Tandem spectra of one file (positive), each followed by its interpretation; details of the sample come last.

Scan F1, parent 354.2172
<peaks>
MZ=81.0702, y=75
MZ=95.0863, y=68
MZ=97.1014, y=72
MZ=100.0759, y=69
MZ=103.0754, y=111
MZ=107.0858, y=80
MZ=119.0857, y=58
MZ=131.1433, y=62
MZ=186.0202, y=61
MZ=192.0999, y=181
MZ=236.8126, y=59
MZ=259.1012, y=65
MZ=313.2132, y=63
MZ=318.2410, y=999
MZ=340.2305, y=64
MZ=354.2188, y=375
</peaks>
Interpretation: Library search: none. Formula: undetermined. Mass differences fit HCl to 318.2410. By mass alone: 131.1433 C8H19O+, 119.0857 C9H11+, 107.0858 C8H11+, 103.0754 C5H11O2+, 100.0759 C5H10NO+, 97.1014 C7H13+, 81.0702 C6H9+. Retention 10.5 min.

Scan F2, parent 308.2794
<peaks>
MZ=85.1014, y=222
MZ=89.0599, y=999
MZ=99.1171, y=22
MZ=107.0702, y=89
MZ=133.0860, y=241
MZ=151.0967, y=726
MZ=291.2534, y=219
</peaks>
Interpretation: [M+NH4]+ of C16H34O4; a weak lead is 2-[2-(2-decoxyethoxy)ethoxy]ethanol, CCCCCCCCCCOCCOCCOCCO or something close to it. (p = 0.56). Retention 10.4 min.
Ranked candidates for C16H34O4 [M+NH4]+: 2-[2-(2-decoxyethoxy)ethoxy]ethanol, CCCCCCCCCCOCCOCCOCCO 0.56 | 2-[2-[2-(8-methylnonoxy)ethoxy]ethoxy]ethanol, CC(C)CCCCCCCOCCOCCOCCO 0.11 | something else 0.33
Peak assignments: m/z 291.2534 C16H35O4+ | m/z 151.0967 C6H15O4+ | m/z 107.0702 C4H11O3+ | m/z 85.1014 C6H13+

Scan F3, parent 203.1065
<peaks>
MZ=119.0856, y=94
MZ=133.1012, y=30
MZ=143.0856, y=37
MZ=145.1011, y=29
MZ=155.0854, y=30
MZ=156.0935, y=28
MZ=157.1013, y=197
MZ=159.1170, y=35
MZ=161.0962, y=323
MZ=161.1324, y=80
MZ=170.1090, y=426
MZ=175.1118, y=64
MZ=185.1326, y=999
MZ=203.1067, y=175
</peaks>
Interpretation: Ion formula C13H15O2+; adduct and structure open. Retention 10.4 min.

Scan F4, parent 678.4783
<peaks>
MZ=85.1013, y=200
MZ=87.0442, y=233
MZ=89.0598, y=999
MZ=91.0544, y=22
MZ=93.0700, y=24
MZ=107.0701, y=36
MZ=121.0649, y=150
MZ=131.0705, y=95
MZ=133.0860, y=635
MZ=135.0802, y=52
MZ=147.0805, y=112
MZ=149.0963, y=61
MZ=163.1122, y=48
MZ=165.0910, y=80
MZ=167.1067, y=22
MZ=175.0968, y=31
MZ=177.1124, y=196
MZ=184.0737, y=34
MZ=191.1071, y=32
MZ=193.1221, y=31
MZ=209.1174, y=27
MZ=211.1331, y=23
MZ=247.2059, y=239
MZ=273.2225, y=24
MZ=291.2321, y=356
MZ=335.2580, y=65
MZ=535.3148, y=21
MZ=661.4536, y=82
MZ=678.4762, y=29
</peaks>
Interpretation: [M+NH4]+ of C35H64O11; a weak lead is CCCCCCCCCc1ccc(OCCOCCOCCOCCOCCOCCOCCOCCOCCOCCO)cc1 or something close to it. Likely class: Phenol ethers. (p = 0.52). Retention 10.7 min.
Ranked candidates for C35H64O11 [M+NH4]+: CCCCCCCCCc1ccc(OCCOCCOCCOCCOCCOCCOCCOCCOCCOCCO)cc1 0.18 | CCCCCCC(C)(C)c1ccc(OCCOCCOCCOCCOCCOCCOCCOCCOCCOCCO)cc1 0.14 | CC(C)CC(C)CC(C)c1ccc(OCCOCCOCCOCCOCCOCCOCCOCCOCCOCCO)cc1 0.06 | something else 0.62
Peak assignments: m/z 678.4762 C35H68NO11+ (precursor) | m/z 661.4536 C35H65O11+ | m/z 335.2580 C21H35O3+ | m/z 291.2321 C19H31O2+ | m/z 247.2059 C17H27O+ | m/z 177.1124 C8H17O4+ | m/z 165.0910 C10H13O2+ | m/z 163.1122 C11H15O+ | m/z 149.0963 C10H13O+ | m/z 147.0805 C10H11O+ | m/z 135.0802 C9H11O+ | m/z 133.0860 C6H13O3+ | m/z 131.0705 C6H11O3+ | m/z 121.0649 C8H9O+ | m/z 89.0598 C4H9O2+ | m/z 87.0442 C4H7O2+ | m/z 85.1013 C6H13+

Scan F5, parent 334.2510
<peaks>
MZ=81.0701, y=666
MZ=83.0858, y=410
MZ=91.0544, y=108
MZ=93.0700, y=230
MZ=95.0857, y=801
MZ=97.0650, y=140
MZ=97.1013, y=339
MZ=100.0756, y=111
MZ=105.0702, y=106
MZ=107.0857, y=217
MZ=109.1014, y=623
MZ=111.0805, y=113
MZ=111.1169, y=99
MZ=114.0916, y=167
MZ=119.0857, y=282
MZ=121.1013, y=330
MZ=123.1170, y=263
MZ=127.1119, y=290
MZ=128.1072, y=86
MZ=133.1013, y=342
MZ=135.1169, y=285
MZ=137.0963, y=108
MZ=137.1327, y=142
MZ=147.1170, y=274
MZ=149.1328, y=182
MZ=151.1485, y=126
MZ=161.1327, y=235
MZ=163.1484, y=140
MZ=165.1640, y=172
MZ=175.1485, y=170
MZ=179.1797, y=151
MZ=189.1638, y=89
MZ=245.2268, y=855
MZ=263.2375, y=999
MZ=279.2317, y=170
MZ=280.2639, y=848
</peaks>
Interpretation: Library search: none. Formula: undetermined. By mass alone: 165.1640 C12H21+, 163.1484 C12H19+, 161.1327 C12H17+, 151.1485 C11H19+, 149.1328 C11H17+, 147.1170 C11H15+, 137.1327 C10H17+, 137.0963 C9H13O+, 135.1169 C10H15+, 133.1013 C10H13+, 128.1072 C7H14NO+, 127.1119 C8H15O+, 123.1170 C9H15+, 121.1013 C9H13+, 119.0857 C9H11+, 114.0916 C6H12NO+, 111.1169 C8H15+, 111.0805 C7H11O+, 109.1014 C8H13+, 107.0857 C8H11+, 105.0702 C8H9+, 100.0756 C5H10NO+, 97.1013 C7H13+, 97.0650 C6H9O+, 95.0857 C7H11+, 93.0700 C7H9+, 91.0544 C7H7+, 83.0858 C6H11+, 81.0701 C6H9+. Retention 10.5 min.

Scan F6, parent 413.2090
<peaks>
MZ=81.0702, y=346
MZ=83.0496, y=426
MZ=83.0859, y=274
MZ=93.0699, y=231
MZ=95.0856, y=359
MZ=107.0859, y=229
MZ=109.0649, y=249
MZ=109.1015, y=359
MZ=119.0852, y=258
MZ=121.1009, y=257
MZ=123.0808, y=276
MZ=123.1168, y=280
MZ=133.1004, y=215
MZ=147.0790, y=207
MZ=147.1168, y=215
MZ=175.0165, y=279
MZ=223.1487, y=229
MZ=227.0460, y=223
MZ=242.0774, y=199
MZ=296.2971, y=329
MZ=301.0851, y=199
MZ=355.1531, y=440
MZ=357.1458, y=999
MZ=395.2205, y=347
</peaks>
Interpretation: Ion formula probably C23H34KO4+. This ion alone may not settle the call. (p = 0.66). Retention 10.5 min.
Peak assignments: m/z 357.1458 C19H26KO4+ | m/z 223.1487 C17H19+ | m/z 175.0165 C8H8KO2+ | m/z 147.1168 C11H15+ | m/z 133.1004 C10H13+ | m/z 123.1168 C9H15+ | m/z 123.0808 C8H11O+ | m/z 121.1009 C9H13+ | m/z 119.0852 C9H11+ | m/z 109.1015 C8H13+ | m/z 109.0649 C7H9O+ | m/z 107.0859 C8H11+ | m/z 95.0856 C7H11+ | m/z 93.0699 C7H9+ | m/z 83.0859 C6H11+ | m/z 83.0496 C5H7O+ | m/z 81.0702 C6H9+

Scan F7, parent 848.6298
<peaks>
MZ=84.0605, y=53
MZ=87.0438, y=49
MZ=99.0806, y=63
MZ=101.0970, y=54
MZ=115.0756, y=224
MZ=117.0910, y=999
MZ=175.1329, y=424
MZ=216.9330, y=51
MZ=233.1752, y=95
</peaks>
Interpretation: Likely CC(O)COC(C)COC(C)COC(C)COC(C)COC(C)COC(C)COC(C)COC(C)COC(C)COC(C)COC(C)COC(C)COC(C)CO (C42H86O15, [M+NH4]+). Likely class: Organooxygen compounds. (p = 0.78). Retention 10.3 min.
Ranked candidates for C42H86O15 [M+NH4]+: CC(O)COC(C)COC(C)COC(C)COC(C)COC(C)COC(C)COC(C)COC(C)COC(C)COC(C)COC(C)COC(C)COC(C)CO 0.78 | something else 0.22
Peak assignments: m/z 233.1752 C12H25O4+ | m/z 175.1329 C9H19O3+ | m/z 117.0910 C6H13O2+ | m/z 115.0756 C6H11O2+ | m/z 101.0970 C6H13O+ | m/z 99.0806 C6H11O+ | m/z 87.0438 C4H7O2+

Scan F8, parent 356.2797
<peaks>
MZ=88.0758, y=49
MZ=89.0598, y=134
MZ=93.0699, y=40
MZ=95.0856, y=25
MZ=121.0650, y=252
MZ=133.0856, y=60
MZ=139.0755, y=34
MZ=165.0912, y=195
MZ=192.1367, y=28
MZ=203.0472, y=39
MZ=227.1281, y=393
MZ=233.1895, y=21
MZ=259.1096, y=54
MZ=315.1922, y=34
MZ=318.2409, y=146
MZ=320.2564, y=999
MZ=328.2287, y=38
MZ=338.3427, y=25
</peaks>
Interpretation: Ion formula C20H38NO4+; adduct and structure open. Retention 10.5 min.

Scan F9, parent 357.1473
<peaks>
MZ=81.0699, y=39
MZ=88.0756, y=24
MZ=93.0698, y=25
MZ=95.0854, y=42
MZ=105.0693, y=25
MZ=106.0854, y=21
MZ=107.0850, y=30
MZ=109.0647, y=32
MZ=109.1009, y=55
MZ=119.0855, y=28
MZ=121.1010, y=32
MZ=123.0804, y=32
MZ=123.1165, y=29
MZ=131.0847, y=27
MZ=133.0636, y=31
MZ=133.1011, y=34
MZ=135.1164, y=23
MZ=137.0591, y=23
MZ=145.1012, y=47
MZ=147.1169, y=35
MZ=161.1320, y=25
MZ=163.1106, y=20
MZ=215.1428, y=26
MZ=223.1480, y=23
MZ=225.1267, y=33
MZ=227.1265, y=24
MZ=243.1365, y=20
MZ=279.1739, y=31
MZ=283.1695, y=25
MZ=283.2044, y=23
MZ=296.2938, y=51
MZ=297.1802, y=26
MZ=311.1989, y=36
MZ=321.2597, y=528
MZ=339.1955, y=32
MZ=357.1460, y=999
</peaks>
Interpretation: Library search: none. Formula: undetermined. By mass alone: 147.1169 C11H15+, 145.1012 C11H13+, 133.1011 C10H13+, 123.1165 C9H15+, 123.0804 C8H11O+, 121.1010 C9H13+, 119.0855 C9H11+, 109.1009 C8H13+, 109.0647 C7H9O+, 95.0854 C7H11+, 81.0699 C6H9+. Retention 10.4 min.

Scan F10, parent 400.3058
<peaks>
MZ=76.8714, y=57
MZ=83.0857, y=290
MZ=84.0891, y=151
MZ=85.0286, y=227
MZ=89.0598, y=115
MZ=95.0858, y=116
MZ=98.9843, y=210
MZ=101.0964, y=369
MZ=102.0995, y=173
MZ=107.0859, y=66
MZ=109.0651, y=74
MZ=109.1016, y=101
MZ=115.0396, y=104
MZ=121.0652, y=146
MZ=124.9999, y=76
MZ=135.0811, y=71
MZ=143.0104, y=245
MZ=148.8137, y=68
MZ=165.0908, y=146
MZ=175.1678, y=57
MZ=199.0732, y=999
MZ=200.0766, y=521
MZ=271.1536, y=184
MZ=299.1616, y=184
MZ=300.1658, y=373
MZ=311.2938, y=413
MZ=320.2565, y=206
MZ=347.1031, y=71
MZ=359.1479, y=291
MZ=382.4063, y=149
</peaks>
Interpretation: Ion C22H42NO5+, likely [M+NH4]+ of C22H38O5; structure open. Some main peaks are unassigned, so the spectrum may be mixed. Retention 10.5 min.

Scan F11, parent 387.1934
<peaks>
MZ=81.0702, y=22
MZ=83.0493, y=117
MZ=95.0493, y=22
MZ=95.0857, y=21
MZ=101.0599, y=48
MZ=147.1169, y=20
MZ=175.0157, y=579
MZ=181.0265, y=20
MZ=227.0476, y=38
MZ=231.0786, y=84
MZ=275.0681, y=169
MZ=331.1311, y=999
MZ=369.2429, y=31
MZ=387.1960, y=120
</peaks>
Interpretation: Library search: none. Tentative formulas, best first: C19H32O6P+, score 0.41. Mass differences fit C4H8 to 331.1311. By mass alone: 83.0493 C5H7O+. Retention 10.6 min.

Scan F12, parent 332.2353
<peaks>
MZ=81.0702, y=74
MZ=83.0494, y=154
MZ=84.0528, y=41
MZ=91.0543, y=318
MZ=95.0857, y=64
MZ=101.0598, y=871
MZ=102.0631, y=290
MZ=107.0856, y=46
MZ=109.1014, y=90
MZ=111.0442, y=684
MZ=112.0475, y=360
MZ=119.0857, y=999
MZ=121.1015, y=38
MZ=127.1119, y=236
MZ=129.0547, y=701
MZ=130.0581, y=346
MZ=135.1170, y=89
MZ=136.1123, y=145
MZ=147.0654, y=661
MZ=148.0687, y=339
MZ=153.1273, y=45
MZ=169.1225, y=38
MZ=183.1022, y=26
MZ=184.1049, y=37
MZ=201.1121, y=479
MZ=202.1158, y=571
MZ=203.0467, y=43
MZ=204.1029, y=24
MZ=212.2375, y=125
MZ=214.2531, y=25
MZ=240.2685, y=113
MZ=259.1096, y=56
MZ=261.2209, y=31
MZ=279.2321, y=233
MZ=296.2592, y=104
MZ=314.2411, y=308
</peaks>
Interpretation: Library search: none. Formula: undetermined. Mass differences fit HCl to 296.2592. By mass alone: 136.1123 C9H14N+, 135.1170 C10H15+, 129.0547 C6H9O3+, 127.1119 C8H15O+, 119.0857 C9H11+, 111.0442 C6H7O2+, 109.1014 C8H13+, 101.0598 C5H9O2+, 95.0857 C7H11+, 91.0543 C7H7+, 83.0494 C5H7O+, 81.0702 C6H9+. Retention 10.5 min.

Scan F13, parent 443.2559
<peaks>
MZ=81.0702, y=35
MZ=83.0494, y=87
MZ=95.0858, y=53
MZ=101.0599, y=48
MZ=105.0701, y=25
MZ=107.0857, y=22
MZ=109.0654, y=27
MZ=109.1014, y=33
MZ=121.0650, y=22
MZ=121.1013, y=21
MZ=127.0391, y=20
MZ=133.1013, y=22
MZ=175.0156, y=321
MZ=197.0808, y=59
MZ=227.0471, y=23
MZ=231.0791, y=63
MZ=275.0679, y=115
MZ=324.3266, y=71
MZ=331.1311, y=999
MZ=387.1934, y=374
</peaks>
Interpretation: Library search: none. Tentative formulas, best first: C23H40O6P+, score 0.56. If right, neutral C23H39O6P, [M+H]+. Under C23H40O6P+: main product ions: 387.1934 C19H32O6P+, 331.1311 C15H24O6P+, 275.0679 C11H16O6P+, 231.0791 C10H16O4P+, 175.0156 C6H8O4P+, 101.0599 C5H9O2+, 95.0858 C7H11+, 83.0494 C5H7O+. Mass differences fit C4H8 to 387.1934. Retention 10.6 min.

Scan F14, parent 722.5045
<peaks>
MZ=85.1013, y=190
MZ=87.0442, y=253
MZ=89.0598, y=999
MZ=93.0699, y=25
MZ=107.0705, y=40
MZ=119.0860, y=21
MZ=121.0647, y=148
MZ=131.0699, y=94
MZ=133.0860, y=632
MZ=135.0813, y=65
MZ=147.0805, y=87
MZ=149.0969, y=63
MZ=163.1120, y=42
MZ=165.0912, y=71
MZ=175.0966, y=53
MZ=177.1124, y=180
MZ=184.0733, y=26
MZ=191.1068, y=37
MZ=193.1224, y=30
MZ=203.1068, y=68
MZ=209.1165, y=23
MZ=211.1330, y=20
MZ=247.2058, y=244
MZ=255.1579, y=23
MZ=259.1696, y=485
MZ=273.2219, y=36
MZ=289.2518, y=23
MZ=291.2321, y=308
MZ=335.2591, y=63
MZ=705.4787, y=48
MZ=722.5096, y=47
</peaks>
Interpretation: [M+NH4]+ of C37H68O12; a weak lead is CCCCCCCCCc1ccc(OCCOCCOCCOCCOCCOCCOCCOCCOCCOCCOCCO)cc1 or something close to it. Likely class: Phenol ethers. (p = 0.52). Retention 10.6 min.
Ranked candidates for C37H68O12 [M+NH4]+: CCCCCCCCCc1ccc(OCCOCCOCCOCCOCCOCCOCCOCCOCCOCCOCCO)cc1 0.34 | CCCCCCC(C)(C)c1ccc(OCCOCCOCCOCCOCCOCCOCCOCCOCCOCCOCCO)cc1 0.09 | CCC(C)CCC(CC)c1ccc(OCCOCCOCCOCCOCCOCCOCCOCCOCCOCCOCCO)cc1 0.04 | something else 0.53
Peak assignments: m/z 722.5096 C37H72NO12+ (precursor) | m/z 705.4787 C37H69O12+ | m/z 335.2591 C21H35O3+ | m/z 291.2321 C19H31O2+ | m/z 259.1696 C17H23O2+ | m/z 247.2058 C17H27O+ | m/z 203.1068 C13H15O2+ | m/z 177.1124 C8H17O4+ | m/z 175.0966 C8H15O4+ | m/z 165.0912 C10H13O2+ | m/z 163.1120 C11H15O+ | m/z 149.0969 C10H13O+ | m/z 147.0805 C10H11O+ | m/z 135.0813 C9H11O+ | m/z 133.0860 C6H13O3+ | m/z 131.0699 C6H11O3+ | m/z 121.0647 C8H9O+ | m/z 89.0598 C4H9O2+ | m/z 87.0442 C4H7O2+ | m/z 85.1013 C6H13+

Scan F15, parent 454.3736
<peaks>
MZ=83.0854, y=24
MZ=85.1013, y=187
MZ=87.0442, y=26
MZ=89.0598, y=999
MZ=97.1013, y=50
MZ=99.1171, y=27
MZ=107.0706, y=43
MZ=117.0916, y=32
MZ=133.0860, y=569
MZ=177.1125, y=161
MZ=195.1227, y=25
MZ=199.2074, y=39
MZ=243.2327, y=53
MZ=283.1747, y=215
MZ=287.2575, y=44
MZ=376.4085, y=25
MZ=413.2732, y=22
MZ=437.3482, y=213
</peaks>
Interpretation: [M+NH4]+ of C23H48O7; a weak lead is CCCCCCCCCCCOCCOCCOCCOCCOCCOCCO or something close to it. Likely class: Organooxygen compounds. (p = 0.66). Retention 10.7 min.
Ranked candidates for C23H48O7 [M+NH4]+: CCCCCCCCCCCOCCOCCOCCOCCOCCOCCO 0.66 | something else 0.34
Peak assignments: m/z 437.3482 C23H49O7+ | m/z 283.1747 C12H27O7+ | m/z 243.2327 C15H31O2+ | m/z 177.1125 C8H17O4+ | m/z 133.0860 C6H13O3+ | m/z 107.0706 C4H11O3+ | m/z 97.1013 C7H13+ | m/z 89.0598 C4H9O2+ | m/z 85.1013 C6H13+

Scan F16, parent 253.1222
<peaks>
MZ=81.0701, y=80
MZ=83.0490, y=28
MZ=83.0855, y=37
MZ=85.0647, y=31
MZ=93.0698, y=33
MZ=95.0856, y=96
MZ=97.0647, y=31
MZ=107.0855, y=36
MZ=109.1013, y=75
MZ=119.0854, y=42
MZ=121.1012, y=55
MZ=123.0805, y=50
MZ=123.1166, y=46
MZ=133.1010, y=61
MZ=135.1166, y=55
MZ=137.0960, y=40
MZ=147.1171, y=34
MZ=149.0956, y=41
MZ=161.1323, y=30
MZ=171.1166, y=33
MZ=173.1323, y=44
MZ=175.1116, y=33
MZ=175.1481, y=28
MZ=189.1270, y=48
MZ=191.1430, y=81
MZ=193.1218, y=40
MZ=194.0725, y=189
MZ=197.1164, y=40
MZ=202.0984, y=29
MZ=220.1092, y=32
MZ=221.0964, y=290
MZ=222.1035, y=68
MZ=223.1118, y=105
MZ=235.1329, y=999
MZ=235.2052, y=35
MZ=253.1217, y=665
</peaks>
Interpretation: Ion formula C17H17O2+; adduct and structure open. This scan alone may not settle the call. Retention 10.4 min.

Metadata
Source given for the study: environmental samples
MS platform: Q Exactive
Preparation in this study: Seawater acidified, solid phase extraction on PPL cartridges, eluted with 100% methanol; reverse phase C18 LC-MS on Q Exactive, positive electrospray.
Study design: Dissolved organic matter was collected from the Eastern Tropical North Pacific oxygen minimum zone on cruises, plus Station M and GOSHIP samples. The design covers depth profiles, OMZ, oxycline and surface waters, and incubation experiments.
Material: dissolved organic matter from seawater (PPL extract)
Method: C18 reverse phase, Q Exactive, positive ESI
Extract: solid phase extraction (PPL), methanol
Project: Lab ETNP 2017 and 2018
MassIVE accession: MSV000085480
